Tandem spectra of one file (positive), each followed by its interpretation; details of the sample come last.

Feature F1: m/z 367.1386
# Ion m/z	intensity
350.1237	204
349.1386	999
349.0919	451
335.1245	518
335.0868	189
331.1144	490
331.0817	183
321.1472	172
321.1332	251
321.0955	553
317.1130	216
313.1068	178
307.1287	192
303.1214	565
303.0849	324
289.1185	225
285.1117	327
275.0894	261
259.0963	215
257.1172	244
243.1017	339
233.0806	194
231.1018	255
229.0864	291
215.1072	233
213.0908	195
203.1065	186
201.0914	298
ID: Composition C18H23O8+; not identified further. This scan alone may not settle the call. Retention time: 524 s.

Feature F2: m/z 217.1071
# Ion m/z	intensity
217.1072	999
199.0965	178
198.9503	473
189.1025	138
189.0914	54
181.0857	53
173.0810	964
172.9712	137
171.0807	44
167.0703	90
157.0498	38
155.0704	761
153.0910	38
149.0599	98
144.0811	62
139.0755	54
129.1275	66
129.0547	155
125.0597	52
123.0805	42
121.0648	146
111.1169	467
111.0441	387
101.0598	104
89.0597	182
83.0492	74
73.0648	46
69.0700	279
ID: Mass differences fit H2O to 199.0965. Low-mass fragments fit 173.0810 C8H13O4+, 155.0704 C8H11O3+, 144.0811 C10H10N+, 139.0755 C8H11O2+, 129.1275 C8H17O+, 129.0547 C6H9O3+, 125.0597 C7H9O2+, 111.1169 C8H15+, 111.0441 C6H7O2+, 101.0598 C5H9O2+, 89.0597 C4H9O2+, 83.0492 C5H7O+, 69.0700 C5H9+. Formula: undetermined. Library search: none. Retention time: 525 s.

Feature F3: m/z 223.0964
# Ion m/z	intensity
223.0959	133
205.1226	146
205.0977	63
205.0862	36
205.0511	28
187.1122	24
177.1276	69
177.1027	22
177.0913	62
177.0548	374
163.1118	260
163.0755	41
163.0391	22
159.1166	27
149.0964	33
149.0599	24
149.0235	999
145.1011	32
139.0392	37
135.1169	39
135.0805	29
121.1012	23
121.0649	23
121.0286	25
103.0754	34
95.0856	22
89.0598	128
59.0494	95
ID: Tentatively Diethyl phthalate, CCOC(=O)c1ccccc1C(=O)OCC or a related isomer (C12H14O4, [M+H]+). (p = 0.59). Retention time: 523 s.
Peak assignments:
  59.0494 = C3H7O+
  89.0598 = C4H9O2+
  149.0235 = C8H5O3+ (loss of C4H10O)
  163.0755 = C10H11O2+ (loss of C2H4O2)
  177.0548 = C10H9O3+ (loss of C2H6O)
  177.0913 = C11H13O2+ (loss of CH2O2)
  223.0959 = C12H15O4+ (precursor)
Structure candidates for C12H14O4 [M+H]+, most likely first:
  Diethyl phthalate, CCOC(=O)c1ccccc1C(=O)OCC: 23%
  not listed: 77%

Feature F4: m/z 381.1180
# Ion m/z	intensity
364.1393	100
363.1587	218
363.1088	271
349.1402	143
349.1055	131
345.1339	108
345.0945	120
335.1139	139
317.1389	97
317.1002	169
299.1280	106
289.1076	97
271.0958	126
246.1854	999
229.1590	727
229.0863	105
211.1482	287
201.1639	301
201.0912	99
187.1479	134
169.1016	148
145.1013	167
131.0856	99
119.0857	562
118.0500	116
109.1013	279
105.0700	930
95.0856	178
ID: C18H21O9+; most likely C18H20O9 as [M+H]+. No structure assigned. This scan alone may not settle the call. (p = 0.78). Retention time: 525 s.
Peak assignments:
  95.0856 = C7H11+
  105.0700 = C8H9+
  109.1013 = C8H13+
  119.0857 = C9H11+
  131.0856 = C10H11+
  145.1013 = C11H13+
  169.1016 = C13H13+
  187.1479 = C14H19+
  201.0912 = C13H13O2+
  229.0863 = C14H13O3+
  271.0958 = C16H15O4+
  289.1076 = C16H17O5+ (loss of C2H4O4)
  363.1088 = C18H19O8+ (loss of H2O)

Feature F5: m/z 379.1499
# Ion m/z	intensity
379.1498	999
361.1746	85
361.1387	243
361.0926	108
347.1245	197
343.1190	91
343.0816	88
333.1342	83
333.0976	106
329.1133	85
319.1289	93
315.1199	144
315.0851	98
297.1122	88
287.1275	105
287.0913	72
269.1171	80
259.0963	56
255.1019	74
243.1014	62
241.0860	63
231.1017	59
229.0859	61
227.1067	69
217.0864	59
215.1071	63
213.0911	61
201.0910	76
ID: Mass differences fit H2O to 361.1387, CH4O to 347.1245, C2H4O2 to 319.1289. Tentative formulas, best first: C18H23N2O7+ 0.89. The first would be C18H22N2O7 as [M+H]+. Under C18H23N2O7+: fragments: 361.1387 C18H21N2O6+, 347.1245 C17H19N2O6+, 333.0976 C17H17O7+, 329.1133 C17H17N2O5+, 319.1289 C16H19N2O5+, 315.1199 C13H19N2O7+, 287.1275 C17H19O4+, 287.0913 C16H15O5+, 269.1171 C17H17O3+, 259.0963 C15H15O4+, 255.1019 C16H15O3+, 243.1014 C15H15O3+, 241.0860 C15H13O3+, 231.1017 C14H15O3+, 229.0859 C14H13O3+, 227.1067 C15H15O2+, 217.0864 C13H13O3+, 215.1071 C14H15O2+, 213.0911 C14H13O2+, 201.0910 C13H13O2+. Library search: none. Retention time: 523 s.

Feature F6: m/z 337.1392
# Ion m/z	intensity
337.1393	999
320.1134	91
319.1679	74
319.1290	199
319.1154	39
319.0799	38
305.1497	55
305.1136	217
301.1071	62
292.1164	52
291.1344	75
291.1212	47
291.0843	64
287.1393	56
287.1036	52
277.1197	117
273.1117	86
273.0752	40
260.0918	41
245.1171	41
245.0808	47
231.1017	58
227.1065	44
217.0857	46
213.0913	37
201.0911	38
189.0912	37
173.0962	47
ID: Best ion formula, uncertain: C16H21N2O6+. (p = 0.80). Retention time: 524 s.
Peak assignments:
  173.0962 = C12H13O+
  189.0912 = C12H13O2+
  201.0911 = C13H13O2+
  213.0913 = C14H13O2+
  217.0857 = C13H13O3+
  227.1065 = C15H15O2+
  231.1017 = C14H15O3+
  245.0808 = C14H13O4+ (loss of C2H8N2O2)
  245.1171 = C15H17O3+ (loss of CH4N2O3)
  260.0918 = C14H14NO4+ (loss of C2H7NO2)
  273.0752 = C15H13O5+ (loss of CH8N2O)
  287.1036 = C15H15N2O4+ (loss of CH6O2)
  291.1344 = C15H19N2O4+ (loss of CH2O2)
  305.1136 = C15H17N2O5+ (loss of CH4O)
  319.1290 = C16H19N2O5+ (loss of H2O)
  320.1134 = C16H18NO6+ (loss of NH3)
  337.1393 = C16H21N2O6+ (precursor)

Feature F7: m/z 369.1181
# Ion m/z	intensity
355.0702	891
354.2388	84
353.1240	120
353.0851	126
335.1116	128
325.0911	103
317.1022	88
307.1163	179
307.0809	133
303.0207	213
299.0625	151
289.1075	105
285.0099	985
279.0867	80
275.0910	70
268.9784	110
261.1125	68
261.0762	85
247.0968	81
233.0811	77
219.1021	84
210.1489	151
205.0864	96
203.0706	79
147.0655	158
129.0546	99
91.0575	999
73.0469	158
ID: Best ion formula, uncertain: C17H21O9+. Some main peaks are unassigned, so the spectrum may be mixed. Retention time: 523 s.

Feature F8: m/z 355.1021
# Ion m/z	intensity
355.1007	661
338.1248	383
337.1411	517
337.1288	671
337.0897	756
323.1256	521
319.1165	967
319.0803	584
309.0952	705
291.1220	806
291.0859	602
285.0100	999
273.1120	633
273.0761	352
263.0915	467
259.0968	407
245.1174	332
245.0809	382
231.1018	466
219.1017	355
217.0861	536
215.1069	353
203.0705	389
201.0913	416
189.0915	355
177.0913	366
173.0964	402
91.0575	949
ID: Mass differences fit 2 H2O to 319.0803, CH2O2 + H2O to 291.0859. Formula: undetermined. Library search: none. Retention time: 525 s.

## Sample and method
Source given for the study: environmental samples
Preparation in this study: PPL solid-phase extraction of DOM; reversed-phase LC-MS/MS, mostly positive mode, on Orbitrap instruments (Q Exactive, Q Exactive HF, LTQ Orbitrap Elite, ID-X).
Material: algae extract 15% in marine DOM
Method: laboratory 24
Extract: PPL solid-phase extraction
Project: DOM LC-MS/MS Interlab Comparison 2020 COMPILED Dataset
